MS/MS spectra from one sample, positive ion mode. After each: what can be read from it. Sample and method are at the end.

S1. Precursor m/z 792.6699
252.269 : 124 "C17H34N+"
264.269 : 1000 "C18H34N+"
282.279 : 122 "C18H36NO+"
614.624 : 44 "C42H80NO+ loss of C6H10O6"
Result: Probably HexCer 42:2;O2, C48H91NO8, as [M+H-H2O]+. Estimated probability 0.82. RT = 23.5 min

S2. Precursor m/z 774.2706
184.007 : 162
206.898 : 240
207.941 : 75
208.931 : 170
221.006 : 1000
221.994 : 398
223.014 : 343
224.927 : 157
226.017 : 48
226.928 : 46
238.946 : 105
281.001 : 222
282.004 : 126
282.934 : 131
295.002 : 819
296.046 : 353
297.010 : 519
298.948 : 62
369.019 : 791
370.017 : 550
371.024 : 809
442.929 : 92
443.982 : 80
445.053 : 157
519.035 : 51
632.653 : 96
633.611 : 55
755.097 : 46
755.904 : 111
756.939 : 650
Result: Reads as siloxane background ion. This scan alone may not settle the call. Estimated probability 0.93. RT = 23.8 min

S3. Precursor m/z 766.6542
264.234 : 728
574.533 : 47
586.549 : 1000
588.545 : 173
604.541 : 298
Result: Ion formula C46H88NO7+; adduct and structure open. This scan alone may not settle the call. RT = 23.5 min

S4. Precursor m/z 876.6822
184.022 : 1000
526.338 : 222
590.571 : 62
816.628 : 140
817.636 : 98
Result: Ion formula probably C52H95NO7P+. This scan alone may not settle the call. Much of the strong signal is not assigned to this ion. RT = 23.7 min

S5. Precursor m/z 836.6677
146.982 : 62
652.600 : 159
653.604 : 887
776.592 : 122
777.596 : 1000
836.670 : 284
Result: Ion formula C47H93N2NaO6P+; adduct and structure open. Class: Sphingolipids. What was isolated is the M+1 isotope of that ion. Estimated probability 0.91. RT = 23.4 min

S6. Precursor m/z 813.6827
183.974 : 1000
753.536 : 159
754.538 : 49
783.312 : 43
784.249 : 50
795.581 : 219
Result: Ion formula C47H94N2O6P+; adduct and structure open. This scan alone may not settle the call. RT = 23.7 min

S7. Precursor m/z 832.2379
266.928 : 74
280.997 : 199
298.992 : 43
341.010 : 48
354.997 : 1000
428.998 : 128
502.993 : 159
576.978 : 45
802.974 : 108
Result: Reads as siloxane background ion. This scan alone may not settle the call. Estimated probability 0.93. RT = 23.4 min

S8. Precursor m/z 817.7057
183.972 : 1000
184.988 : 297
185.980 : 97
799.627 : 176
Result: Ion formula probably C47H96N2O6P+. What was isolated is the M+2 isotope of that ion. RT = 23.6 min

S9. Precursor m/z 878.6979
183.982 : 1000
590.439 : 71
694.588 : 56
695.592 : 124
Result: Ion formula probably C52H97NO7P+. Much of the strong signal is not assigned to this ion. RT = 23.4 min

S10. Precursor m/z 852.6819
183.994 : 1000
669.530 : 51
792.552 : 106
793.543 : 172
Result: Ion C50H95NO7P+, likely [M+H]+ of C50H94NO7P; structure open. This scan alone may not settle the call. Estimated probability 0.70. RT = 23.3 min

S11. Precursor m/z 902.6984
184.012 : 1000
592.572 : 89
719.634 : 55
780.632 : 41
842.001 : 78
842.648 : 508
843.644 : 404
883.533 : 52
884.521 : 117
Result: Ion formula probably C54H97NO7P+. This scan alone may not settle the call. RT = 23.6 min

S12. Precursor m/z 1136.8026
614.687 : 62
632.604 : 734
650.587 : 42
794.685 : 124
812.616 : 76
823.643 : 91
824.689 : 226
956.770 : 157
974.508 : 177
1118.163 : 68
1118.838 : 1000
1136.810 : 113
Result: Ion formula probably C60H114NO18+. This scan alone may not settle the call. RT = 23.7 min

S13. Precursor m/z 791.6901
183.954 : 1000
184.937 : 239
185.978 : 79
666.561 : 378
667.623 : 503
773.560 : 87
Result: Ion formula probably C45H94N2O6P+. What was isolated is the M+2 isotope of that ion. RT = 23.6 min

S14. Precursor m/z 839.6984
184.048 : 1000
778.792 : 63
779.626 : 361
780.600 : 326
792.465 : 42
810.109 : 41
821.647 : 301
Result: Ion formula C49H96N2O6P+; adduct and structure open. This scan alone may not settle the call. RT = 23.4 min

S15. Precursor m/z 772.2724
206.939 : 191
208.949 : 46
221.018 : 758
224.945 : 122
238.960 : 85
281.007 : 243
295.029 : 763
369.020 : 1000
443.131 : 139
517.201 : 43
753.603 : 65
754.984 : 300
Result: Reads as siloxane background ion. This scan alone may not settle the call. Estimated probability 0.93. RT = 23.8 min

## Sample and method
Source: Homo sapiens
Instrument: LTQ Velos ETD
Method: LC-MS/MS lipidomics positive mode
Material: blood plasma
Clinical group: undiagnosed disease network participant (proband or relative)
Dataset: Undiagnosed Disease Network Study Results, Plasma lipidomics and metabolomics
